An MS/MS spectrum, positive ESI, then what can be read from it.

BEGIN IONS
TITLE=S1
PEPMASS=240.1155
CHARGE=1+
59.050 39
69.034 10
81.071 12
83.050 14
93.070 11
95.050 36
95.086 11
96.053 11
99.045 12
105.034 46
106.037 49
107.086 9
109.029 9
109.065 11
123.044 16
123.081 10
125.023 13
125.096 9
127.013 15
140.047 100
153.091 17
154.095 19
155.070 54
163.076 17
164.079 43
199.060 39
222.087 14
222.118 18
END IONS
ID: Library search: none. No confident formula. By mass alone: 107.086 C8H11+, 95.086 C7H11+, 93.070 C7H9+, 83.050 C5H7O+, 81.071 C6H9+, 69.034 C4H5O+, 59.050 C3H7O+. Observed at 3.2 min.

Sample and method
Source given for the study: chemicals
Instrument: Q Exactive Plus
Material: phenylacetyl L-glutamine
Dose: 50 uM
Time: 45 min
Setting: Glass surface
Title: Swabbing Project Massive Documents data
